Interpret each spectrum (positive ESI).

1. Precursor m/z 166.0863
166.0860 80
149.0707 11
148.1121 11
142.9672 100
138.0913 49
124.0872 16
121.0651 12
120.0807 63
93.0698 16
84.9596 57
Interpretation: Ion formula C9H12NO2+; adduct and structure open. RT 1.1 min.

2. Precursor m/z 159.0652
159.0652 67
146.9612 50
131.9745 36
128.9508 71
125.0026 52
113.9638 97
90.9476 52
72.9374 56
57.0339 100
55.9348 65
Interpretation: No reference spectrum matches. No confident formula. Fragments with one fitting formula: 57.0339 C3H5O+. RT 1.1 min.

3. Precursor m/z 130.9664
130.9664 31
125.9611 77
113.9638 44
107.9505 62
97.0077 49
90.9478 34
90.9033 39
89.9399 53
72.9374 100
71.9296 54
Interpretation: Reads as iron adduct ion (FeC2H5NO2+). RT 1.1 min.

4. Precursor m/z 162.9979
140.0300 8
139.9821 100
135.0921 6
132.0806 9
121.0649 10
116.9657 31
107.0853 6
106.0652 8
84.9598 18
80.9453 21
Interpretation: Reads as inorganic or metal-containing ion. RT 1.1 min.

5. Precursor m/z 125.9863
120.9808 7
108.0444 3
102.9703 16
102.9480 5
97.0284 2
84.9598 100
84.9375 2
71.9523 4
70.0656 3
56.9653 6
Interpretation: Reads as calcium adduct ion (CaC3H4NO2+). RT 1.1 min.

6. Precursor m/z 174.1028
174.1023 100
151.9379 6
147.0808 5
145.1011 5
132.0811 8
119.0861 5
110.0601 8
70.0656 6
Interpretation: Ion formula C10H12N3+; adduct and structure open. RT 1.1 min.

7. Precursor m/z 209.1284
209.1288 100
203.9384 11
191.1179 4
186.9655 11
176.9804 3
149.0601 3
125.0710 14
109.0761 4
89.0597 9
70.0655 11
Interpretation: Tentative composition C11H17N2O2+. RT 1.2 min.
Fragment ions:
  209.1288 = C11H17N2O2+ precursor
  191.1179 = C11H15N2O+ (loss of H2O)
  149.0601 = C9H9O2+ (loss of C2H8N2)
  125.0710 = C6H9N2O+ (loss of C5H8O)
  109.0761 = C6H9N2+
  70.0655 = C4H8N+

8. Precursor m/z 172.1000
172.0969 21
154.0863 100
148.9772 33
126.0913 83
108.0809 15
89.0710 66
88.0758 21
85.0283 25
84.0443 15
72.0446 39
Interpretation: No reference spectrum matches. No confident formula. RT 1.2 min.

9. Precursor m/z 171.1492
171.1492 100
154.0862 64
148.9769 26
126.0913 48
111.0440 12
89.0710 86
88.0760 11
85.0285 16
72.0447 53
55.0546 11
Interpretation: Ion C9H19N2O+, likely [M+H]+ of C9H18N2O; structure open. RT 1.2 min.
Candidates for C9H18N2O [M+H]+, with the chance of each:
  3-Cyclohexyl-1,1-dimethylurea, CN(C)C(=O)NC1CCCCC1: 40%
  other: 60%
Fragment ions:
  171.1492 = C9H19N2O+ precursor
  126.0913 = C7H12NO+ (loss of C2H7N)
  89.0710 = C3H9N2O+ (loss of C6H10)
  88.0760 = C4H10NO+ (loss of C5H9N)
  72.0447 = C3H6NO+ (loss of C6H13N)
  55.0546 = C4H7+

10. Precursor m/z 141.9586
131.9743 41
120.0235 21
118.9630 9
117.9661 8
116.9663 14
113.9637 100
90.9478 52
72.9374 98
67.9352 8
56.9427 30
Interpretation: Reads as inorganic or metal-containing ion. RT 1.2 min.

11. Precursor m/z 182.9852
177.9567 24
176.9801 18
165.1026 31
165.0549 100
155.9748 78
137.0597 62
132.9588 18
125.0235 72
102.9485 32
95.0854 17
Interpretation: Reads as iron adduct ion (FeC5H7N2O2+). This scan alone may not settle the call. RT 1.3 min.

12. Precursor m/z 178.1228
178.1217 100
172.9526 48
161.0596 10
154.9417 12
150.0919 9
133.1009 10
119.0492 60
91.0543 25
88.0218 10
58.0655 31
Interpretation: Tentative composition C11H16NO+. RT 1.3 min.
Candidates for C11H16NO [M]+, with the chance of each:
  trimethyl(phenacyl)azanium, C[N+](C)(C)CC(=O)c1ccccc1: 10%
  (2-formylphenyl)methyl-trimethylazanium, C[N+](C)(C)Cc1ccccc1C=O: 8%
  [(E)-2-(4-hydroxyphenyl)ethenyl]-trimethylazanium, C[N+](C)(C)C=Cc1ccc(O)cc1: 8%
  trimethyl-(4-methylbenzoyl)azanium, Cc1ccc(C(=O)[N+](C)(C)C)cc1: 4%
  other: 70%
Fragment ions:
  178.1217 = C11H16NO+ precursor
  150.0919 = C9H12NO+ (loss of C2H4)
  133.1009 = C10H13+ (loss of CH3NO)
  119.0492 = C8H7O+ (loss of C3H9N)
  91.0543 = C7H7+ (loss of C4H9NO)
  58.0655 = C3H8N+

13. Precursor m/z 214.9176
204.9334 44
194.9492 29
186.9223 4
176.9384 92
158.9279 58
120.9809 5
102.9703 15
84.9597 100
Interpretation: Reads as inorganic or metal-containing ion. RT 1.3 min.

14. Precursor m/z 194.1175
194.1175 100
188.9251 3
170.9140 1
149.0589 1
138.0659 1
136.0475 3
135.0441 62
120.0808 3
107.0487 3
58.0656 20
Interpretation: [M]+ of C11H16NO2; best candidate, uncertain: (4-carboxyphenyl)methyl-trimethylazanium, C[N+](C)(C)Cc1ccc(C(=O)O)cc1. RT 1.4 min.
Candidates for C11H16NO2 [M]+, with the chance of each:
  (4-carboxyphenyl)methyl-trimethylazanium, C[N+](C)(C)Cc1ccc(C(=O)O)cc1: 57%
  (3-carboxyphenyl)methyl-trimethylazanium, C[N+](C)(C)Cc1cccc(C(=O)O)c1: 6%
  other: 37%
Fragment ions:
  194.1175 = C11H16NO2+ precursor
  135.0441 = C8H7O2+ (loss of C3H9N)
  120.0808 = C8H10N+ (loss of C3H6O2)
  107.0487 = C7H7O+ (loss of C4H9NO)
  58.0656 = C3H8N+

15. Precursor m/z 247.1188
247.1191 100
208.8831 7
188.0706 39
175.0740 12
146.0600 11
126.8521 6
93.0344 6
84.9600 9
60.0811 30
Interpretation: Tentative composition C12H15N4O2+. This scan alone may not settle the call. RT 1.4 min.
Fragment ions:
  247.1191 = C12H15N4O2+ precursor
  188.0706 = C11H10NO2+ (loss of CH5N3)
  175.0740 = C9H9N3O+•
  146.0600 = C9H8NO+
  93.0344 = C6H5O+
  60.0811 = C3H10N+

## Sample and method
Organism or sample type: Homo sapiens
Acquired on: Q Exactive
Extract: 80% methanol
Time: waking
Material: saliva
Title: SEED - Saliva Dataset
Repository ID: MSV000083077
